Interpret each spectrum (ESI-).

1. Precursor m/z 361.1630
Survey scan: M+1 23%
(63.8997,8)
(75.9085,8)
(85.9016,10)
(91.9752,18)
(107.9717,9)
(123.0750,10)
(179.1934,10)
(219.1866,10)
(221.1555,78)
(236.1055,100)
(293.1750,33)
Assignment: Formula candidates: C20H25O6-, score 0.26. Eluted at 676 s. CE 27.5.

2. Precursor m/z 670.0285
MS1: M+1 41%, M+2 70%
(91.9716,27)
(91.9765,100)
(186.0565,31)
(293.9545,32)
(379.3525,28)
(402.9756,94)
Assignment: Reads as inorganic or metal-containing ion. Eluted at 233 s. CE 27.5.

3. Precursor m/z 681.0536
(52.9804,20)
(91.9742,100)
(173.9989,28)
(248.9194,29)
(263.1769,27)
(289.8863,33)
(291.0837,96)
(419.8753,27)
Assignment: Reads as inorganic or metal-containing ion. Eluted at 97 s. CE 27.5.

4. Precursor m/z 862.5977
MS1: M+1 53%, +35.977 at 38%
(91.9728,27)
(91.9775,26)
(144.8098,24)
(283.2448,64) (C21H31-)
(327.2341,100)
(452.3164,26)
(551.4115,27)
(629.8309,23)
Assignment: Probably PC O-40:7, C48H84NO7P, as [M+HCOO]-. Eluted at 586 s. CE 27.5.

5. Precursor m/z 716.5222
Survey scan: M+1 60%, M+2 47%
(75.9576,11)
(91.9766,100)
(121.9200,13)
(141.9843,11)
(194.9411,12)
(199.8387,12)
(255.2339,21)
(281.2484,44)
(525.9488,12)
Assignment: Best ion formula, uncertain: C39H75NO8P-. Eluted at 676 s. CE 27.5.

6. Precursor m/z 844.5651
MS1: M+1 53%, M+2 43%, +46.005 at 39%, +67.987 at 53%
(91.9736,60)
(283.2650,63) (C18H35O2-)
(303.2336,100) (C20H31O2-)
(616.5253,11)
(719.9015,9)
Assignment: A weak lead: PC 38:4, C46H84NO8P, [M+Cl]-. Eluted at 664 s. CE 27.5.

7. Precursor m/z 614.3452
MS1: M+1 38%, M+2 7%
(51.0649,2)
(67.0551,3)
(91.9730,6)
(91.9785,6)
(157.0335,3)
(231.2124,7) (C17H27-)
(242.0796,7) (C7H17NO6P-)
(249.0019,4)
(253.0061,4)
(285.2594,24) (C21H33-)
(329.2488,100) (C22H33O2-)
(554.3215,6)
Assignment: Probably LPC 22:5, C30H52NO7P, as [M+HCOO]-. Eluted at 168 s. CE 27.5.

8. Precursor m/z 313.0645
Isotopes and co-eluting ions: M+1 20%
(79.0732,7)
(91.9751,12)
(114.0576,16)
(126.0186,13) (C3H5NNaO3-)
(149.9886,8)
(154.0501,44) (C5H9NNaO3-)
(179.0811,11) (C7H12N2NaO2-)
(183.1395,11)
(198.0389,12) (C6H9NNaO5-)
(199.7621,10)
(207.0762,16) (C8H12N2NaO3-)
(223.0703,14) (C8H12N2NaO4- (C2H2O4 lost))
(225.0865,100) (C8H14N2NaO4- (C2O4 lost))
(267.0452,11)
(269.0774,19) (C9H14N2NaO6- (CO2 lost))
(282.7599,9)
(313.0656,50) (C10H14N2NaO8- (precursor))
Assignment: Likely EDTA, O=C(O)CN(CCN(CC(=O)O)CC(=O)O)CC(=O)O (C10H16N2O8, [M+Na-2H]-). Class: Carboxylic acids and derivatives. Another ion of the same compound would help confirm this. Eluted at 112 s. CE 27.5.

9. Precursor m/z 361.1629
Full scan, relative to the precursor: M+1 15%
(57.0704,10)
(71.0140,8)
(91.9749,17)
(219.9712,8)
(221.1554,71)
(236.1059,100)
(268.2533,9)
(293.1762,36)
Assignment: Unassigned. Eluted at 652 s. CE 27.5.

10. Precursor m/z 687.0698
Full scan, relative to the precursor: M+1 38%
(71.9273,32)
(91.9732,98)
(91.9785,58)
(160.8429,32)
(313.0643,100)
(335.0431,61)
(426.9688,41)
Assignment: Reads as inorganic or metal-containing ion. Eluted at 97 s. CE 27.5.

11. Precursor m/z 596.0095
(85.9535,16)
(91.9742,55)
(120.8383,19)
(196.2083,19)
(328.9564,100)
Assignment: Reads as inorganic or metal-containing ion. Eluted at 186 s. CE 27.5.

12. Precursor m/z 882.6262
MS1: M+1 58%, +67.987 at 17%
(91.9759,35)
(162.0385,8)
(269.9484,11)
(303.2327,100) (C20H31O2-)
(311.2946,25) (C20H39O2-)
Assignment: Probably PC 40:4, C48H88NO8P, as [M+HCOO]-. Eluted at 800 s. CE 27.5.

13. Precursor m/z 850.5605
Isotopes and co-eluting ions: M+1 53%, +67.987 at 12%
(91.9765,33)
(186.9333,9)
(279.2331,100) (C18H31O2-)
(303.2324,25) (C20H31O2-)
(772.5464,8)
(774.8099,8)
Assignment: Probably PC 38:6, C46H80NO8P, as [M+HCOO]-. Eluted at 457 s. CE 27.5.

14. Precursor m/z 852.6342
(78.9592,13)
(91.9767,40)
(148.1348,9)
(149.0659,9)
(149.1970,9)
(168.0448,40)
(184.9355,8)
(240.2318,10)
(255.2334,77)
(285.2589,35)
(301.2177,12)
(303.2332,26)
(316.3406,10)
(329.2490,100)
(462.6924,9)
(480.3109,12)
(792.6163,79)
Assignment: Precursor loses C2H4O2 to 792.6163. The spectrum may be mixed. Eluted at 602 s. CE 27.5.

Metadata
Instrument: Thermo Q Exactive Orbitrap
Sample: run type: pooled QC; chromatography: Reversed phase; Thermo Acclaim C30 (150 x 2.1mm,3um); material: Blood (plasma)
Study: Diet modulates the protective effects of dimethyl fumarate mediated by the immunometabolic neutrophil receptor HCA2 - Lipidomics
